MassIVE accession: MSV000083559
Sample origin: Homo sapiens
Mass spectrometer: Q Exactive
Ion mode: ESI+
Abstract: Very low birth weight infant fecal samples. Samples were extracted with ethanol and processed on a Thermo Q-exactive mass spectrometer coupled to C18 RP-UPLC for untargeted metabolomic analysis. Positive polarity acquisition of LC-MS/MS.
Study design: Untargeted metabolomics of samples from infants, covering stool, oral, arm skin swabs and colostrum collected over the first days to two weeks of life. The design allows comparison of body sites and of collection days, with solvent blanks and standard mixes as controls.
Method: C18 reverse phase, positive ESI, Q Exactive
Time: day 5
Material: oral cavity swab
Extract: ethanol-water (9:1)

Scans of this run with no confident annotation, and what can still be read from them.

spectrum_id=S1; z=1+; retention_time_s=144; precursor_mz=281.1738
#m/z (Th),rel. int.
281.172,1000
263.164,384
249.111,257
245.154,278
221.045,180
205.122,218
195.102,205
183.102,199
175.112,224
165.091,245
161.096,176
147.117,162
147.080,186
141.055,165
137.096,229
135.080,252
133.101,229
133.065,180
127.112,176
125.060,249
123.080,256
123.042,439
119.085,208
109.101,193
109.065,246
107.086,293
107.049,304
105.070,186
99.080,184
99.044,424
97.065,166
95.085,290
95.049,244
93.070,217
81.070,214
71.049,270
Composition C16H25O4+; not identified further. A better scan would help confirm this.
Assigned peaks: 281.172: C16H25O4+ (precursor) | 263.164: C16H23O3+ loss of H2O | 245.154: C16H21O2+ loss of 2 H2O | 205.122: C13H17O2+ loss of C3H8O2 | 195.102: C11H15O3+ loss of C5H10O | 183.102: C10H15O3+ loss of C6H10O | 175.112: C12H15O+ loss of C4H10O3 | 165.091: C10H13O2+ loss of C6H12O2 | 161.096: C11H13O+ loss of C5H12O3 | 147.117: C11H15+ loss of C5H10O4 | 147.080: C10H11O+ loss of C6H14O3 | 141.055: C7H9O3+ loss of C9H16O | 137.096: C9H13O+ loss of C7H12O3 | 133.101: C10H13+ loss of C6H12O4 | 133.065: C9H9O+ loss of C7H16O3 | 127.112: C8H15O+ loss of C8H10O3 | 125.060: C7H9O2+ loss of C9H16O2 | 119.085: C9H11+ loss of C7H14O4 | 109.101: C8H13+ loss of C8H12O4 | 109.065: C7H9O+ loss of C9H16O3 | 107.086: C8H11+ loss of C8H14O4 | 107.049: C7H7O+ loss of C9H18O3 | 105.070: C8H9+ loss of C8H16O4 | 99.080: C6H11O+ loss of C10H14O3 | 99.044: C5H7O2+ loss of C11H18O2 | 97.065: C6H9O+ loss of C10H16O3 | 95.085: C7H11+ loss of C9H14O4 | 95.049: C6H7O+ loss of C10H18O3 | 93.070: C7H9+ loss of C9H16O4 | 81.070: C6H9+ | 71.049: C4H7O+

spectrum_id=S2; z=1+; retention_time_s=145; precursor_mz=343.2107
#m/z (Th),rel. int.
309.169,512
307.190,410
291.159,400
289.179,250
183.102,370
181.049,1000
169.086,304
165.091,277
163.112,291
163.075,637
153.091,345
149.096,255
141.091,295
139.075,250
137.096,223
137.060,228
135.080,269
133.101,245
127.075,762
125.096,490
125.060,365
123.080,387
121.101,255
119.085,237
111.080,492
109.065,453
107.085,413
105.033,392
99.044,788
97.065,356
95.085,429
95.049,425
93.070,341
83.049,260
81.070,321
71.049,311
C18H31O6+; most likely C18H30O6 as [M+H]+. No structure assigned.
Assigned peaks: 309.169: C17H25O5+ loss of CH6O | 307.190: C18H27O4+ loss of 2 H2O | 291.159: C17H23O4+ loss of CH8O2 | 289.179: C18H25O3+ loss of 3 H2O | 183.102: C10H15O3+ loss of C8H16O3 | 181.049: C9H9O4+ loss of C9H22O2 | 169.086: C9H13O3+ loss of C9H18O3 | 165.091: C10H13O2+ loss of C8H18O4 | 163.112: C11H15O+ loss of C7H16O5 | 163.075: C10H11O2+ loss of C8H20O4 | 153.091: C9H13O2+ loss of C9H18O4 | 149.096: C10H13O+ loss of C8H18O5 | 141.091: C8H13O2+ | 139.075: C8H11O2+ | 137.096: C9H13O+ | 137.060: C8H9O2+ | 133.101: C10H13+ | 127.075: C7H11O2+ | 125.060: C7H9O2+ | 119.085: C9H11+ | 111.080: C7H11O+ | 109.065: C7H9O+ | 107.085: C8H11+ | 105.033: C7H5O+ | 99.044: C5H7O2+ | 97.065: C6H9O+ | 95.085: C7H11+ | 95.049: C6H7O+ | 93.070: C7H9+ | 83.049: C5H7O+ | 81.070: C6H9+ | 71.049: C4H7O+

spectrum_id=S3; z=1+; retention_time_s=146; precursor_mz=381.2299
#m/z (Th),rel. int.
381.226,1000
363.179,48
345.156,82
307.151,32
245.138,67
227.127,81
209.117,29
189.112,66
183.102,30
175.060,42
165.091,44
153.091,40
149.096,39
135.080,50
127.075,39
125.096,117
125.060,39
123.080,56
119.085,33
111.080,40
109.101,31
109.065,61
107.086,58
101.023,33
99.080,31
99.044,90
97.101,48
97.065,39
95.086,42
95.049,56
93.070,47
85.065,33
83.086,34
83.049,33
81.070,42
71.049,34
Best ion formula, uncertain: C21H33O6+. A better scan would help confirm this.
Assigned peaks: 381.226: C21H33O6+ (precursor) | 245.138: C12H21O5+ loss of C9H12O | 227.127: C12H19O4+ loss of C9H14O2 | 209.117: C12H17O3+ loss of C9H16O3 | 189.112: C9H17O4+ loss of C12H16O2 | 183.102: C10H15O3+ loss of C11H18O3 | 175.060: C7H11O5+ | 165.091: C10H13O2+ | 153.091: C9H13O2+ | 149.096: C10H13O+ | 127.075: C7H11O2+ | 125.060: C7H9O2+ | 119.085: C9H11+ | 111.080: C7H11O+ | 109.101: C8H13+ | 109.065: C7H9O+ | 107.086: C8H11+ | 101.023: C4H5O3+ | 99.080: C6H11O+ | 99.044: C5H7O2+ | 97.101: C7H13+ | 97.065: C6H9O+ | 95.086: C7H11+ | 95.049: C6H7O+ | 93.070: C7H9+ | 85.065: C5H9O+ | 83.086: C6H11+ | 83.049: C5H7O+ | 81.070: C6H9+ | 71.049: C4H7O+

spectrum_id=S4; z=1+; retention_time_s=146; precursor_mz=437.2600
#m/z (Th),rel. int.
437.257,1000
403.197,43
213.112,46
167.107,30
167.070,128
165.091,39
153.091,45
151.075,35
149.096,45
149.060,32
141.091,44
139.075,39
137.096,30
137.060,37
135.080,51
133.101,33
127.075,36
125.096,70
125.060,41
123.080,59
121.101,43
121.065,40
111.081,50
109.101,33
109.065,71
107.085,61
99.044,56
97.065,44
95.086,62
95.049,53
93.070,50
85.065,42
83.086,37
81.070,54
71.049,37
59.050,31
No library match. Tentative formulas, best first: C18H37N4O8+ (96% of fragment height). Low-mass fragments fit 133.101 C10H13+, 109.101 C8H13+, 107.085 C8H11+, 95.086 C7H11+, 93.070 C7H9+, 83.086 C6H11+, 81.070 C6H9+, 59.050 C3H7O+.

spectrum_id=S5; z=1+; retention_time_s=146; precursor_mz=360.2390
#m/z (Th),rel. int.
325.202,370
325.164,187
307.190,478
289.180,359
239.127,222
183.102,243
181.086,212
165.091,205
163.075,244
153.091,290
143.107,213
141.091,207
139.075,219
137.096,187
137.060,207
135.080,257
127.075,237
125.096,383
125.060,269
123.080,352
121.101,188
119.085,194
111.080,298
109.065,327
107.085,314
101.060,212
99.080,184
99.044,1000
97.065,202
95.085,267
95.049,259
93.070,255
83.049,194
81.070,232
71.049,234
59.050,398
C18H34NO6+; most likely C18H30O6 as [M+NH4]+. No structure assigned.
Assigned peaks: 325.202: C18H29O5+ loss of H2O + NH3 | 307.190: C18H27O4+ loss of 2 H2O + NH3 | 289.180: C18H25O3+ loss of H9NO3 | 183.102: C10H15O3+ loss of C8H19NO3 | 181.086: C10H13O3+ loss of C8H21NO3 | 165.091: C10H13O2+ loss of C8H21NO4 | 163.075: C10H11O2+ loss of C8H23NO4 | 153.091: C9H13O2+ | 143.107: C8H15O2+ | 141.091: C8H13O2+ | 139.075: C8H11O2+ | 137.096: C9H13O+ | 137.060: C8H9O2+ | 127.075: C7H11O2+ | 125.060: C7H9O2+ | 119.085: C9H11+ | 111.080: C7H11O+ | 109.065: C7H9O+ | 107.085: C8H11+ | 101.060: C5H9O2+ | 99.080: C6H11O+ | 99.044: C5H7O2+ | 97.065: C6H9O+ | 95.085: C7H11+ | 95.049: C6H7O+ | 93.070: C7H9+ | 83.049: C5H7O+ | 81.070: C6H9+ | 71.049: C4H7O+ | 59.050: C3H7O+

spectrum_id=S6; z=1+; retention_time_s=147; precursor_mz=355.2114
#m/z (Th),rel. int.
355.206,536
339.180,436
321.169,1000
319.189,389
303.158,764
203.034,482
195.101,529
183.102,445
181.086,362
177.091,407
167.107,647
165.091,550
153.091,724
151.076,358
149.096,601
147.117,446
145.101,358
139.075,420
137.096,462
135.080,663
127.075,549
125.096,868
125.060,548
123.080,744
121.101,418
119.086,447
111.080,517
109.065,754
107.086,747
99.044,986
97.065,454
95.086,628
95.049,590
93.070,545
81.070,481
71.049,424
Best ion formula, uncertain: C19H31O6+. The call may need more than this one scan.
Assigned peaks: 339.180: C18H27O6+ loss of CH4 | 321.169: C18H25O5+ loss of CH6O | 319.189: C19H27O4+ loss of 2 H2O | 303.158: C18H23O4+ loss of CH8O2 | 195.101: C11H15O3+ loss of C8H16O3 | 183.102: C10H15O3+ loss of C9H16O3 | 181.086: C10H13O3+ loss of C9H18O3 | 177.091: C11H13O2+ loss of C8H18O4 | 167.107: C10H15O2+ loss of C9H16O4 | 165.091: C10H13O2+ loss of C9H18O4 | 153.091: C9H13O2+ | 151.076: C9H11O2+ | 149.096: C10H13O+ | 147.117: C11H15+ | 145.101: C11H13+ | 139.075: C8H11O2+ | 137.096: C9H13O+ | 127.075: C7H11O2+ | 125.060: C7H9O2+ | 119.086: C9H11+ | 111.080: C7H11O+ | 109.065: C7H9O+ | 107.086: C8H11+ | 99.044: C5H7O2+ | 97.065: C6H9O+ | 95.086: C7H11+ | 95.049: C6H7O+ | 93.070: C7H9+ | 81.070: C6H9+ | 71.049: C4H7O+

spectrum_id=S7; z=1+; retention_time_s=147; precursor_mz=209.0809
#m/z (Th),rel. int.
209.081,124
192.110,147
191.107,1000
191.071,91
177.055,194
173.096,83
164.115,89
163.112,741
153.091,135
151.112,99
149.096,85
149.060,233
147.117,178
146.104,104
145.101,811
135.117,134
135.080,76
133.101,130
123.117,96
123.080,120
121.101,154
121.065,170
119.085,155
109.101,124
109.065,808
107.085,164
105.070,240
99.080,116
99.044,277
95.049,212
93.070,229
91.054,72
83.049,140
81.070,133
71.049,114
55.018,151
Composition C11H13O4+; not identified further.
Assigned peaks: 209.081: C11H13O4+ (precursor) | 191.071: C11H11O3+ loss of H2O | 177.055: C10H9O3+ loss of CH4O | 153.091: C9H13O2+ loss of C2O2 | 149.060: C9H9O2+ loss of C2H4O2 | 121.065: C8H9O+ loss of C3H4O3 | 119.085: C9H11+ loss of C2H2O4 | 109.101: C8H13+ loss of C3O4 | 109.065: C7H9O+ loss of C4H4O3 | 107.085: C8H11+ loss of C3H2O4 | 105.070: C8H9+ loss of C3H4O4 | 99.044: C5H7O2+ loss of C6H6O2 | 95.049: C6H7O+ loss of C5H6O3 | 93.070: C7H9+ loss of C4H4O4 | 91.054: C7H7+ loss of C4H6O4 | 83.049: C5H7O+ loss of C6H6O3 | 81.070: C6H9+ loss of C5H4O4 | 71.049: C4H7O+ loss of C7H6O3 | 55.018: C3H3O+ loss of C8H10O3

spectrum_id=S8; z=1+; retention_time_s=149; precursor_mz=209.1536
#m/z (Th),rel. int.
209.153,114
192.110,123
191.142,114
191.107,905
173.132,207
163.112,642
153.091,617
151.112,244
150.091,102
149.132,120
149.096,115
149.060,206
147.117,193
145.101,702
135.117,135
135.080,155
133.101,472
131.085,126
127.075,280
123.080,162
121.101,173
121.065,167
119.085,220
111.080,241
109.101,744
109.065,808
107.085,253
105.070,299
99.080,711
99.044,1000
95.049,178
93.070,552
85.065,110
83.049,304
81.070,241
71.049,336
C13H21O2+; most likely C13H20O2 as [M+H]+. No structure assigned.
Assigned peaks: 209.153: C13H21O2+ (precursor) | 191.142: C13H19O+ loss of H2O | 173.132: C13H17+ loss of 2 H2O | 163.112: C11H15O+ loss of C2H6O | 153.091: C9H13O2+ loss of C4H8 | 151.112: C10H15O+ loss of C3H6O | 149.132: C11H17+ loss of C2H4O2 | 149.096: C10H13O+ loss of C3H8O | 147.117: C11H15+ loss of C2H6O2 | 145.101: C11H13+ loss of C2H8O2 | 135.117: C10H15+ loss of C3H6O2 | 133.101: C10H13+ loss of C3H8O2 | 131.085: C10H11+ loss of C3H10O2 | 127.075: C7H11O2+ loss of C6H10 | 121.065: C8H9O+ loss of C5H12O | 119.085: C9H11+ loss of C4H10O2 | 111.080: C7H11O+ loss of C6H10O | 109.101: C8H13+ loss of C5H8O2 | 109.065: C7H9O+ loss of C6H12O | 107.085: C8H11+ loss of C5H10O2 | 105.070: C8H9+ loss of C5H12O2 | 99.080: C6H11O+ loss of C7H10O | 99.044: C5H7O2+ loss of C8H14 | 95.049: C6H7O+ loss of C7H14O | 93.070: C7H9+ loss of C6H12O2 | 85.065: C5H9O+ loss of C8H12O | 83.049: C5H7O+ loss of C8H14O | 81.070: C6H9+ loss of C7H12O2 | 71.049: C4H7O+ loss of C9H14O
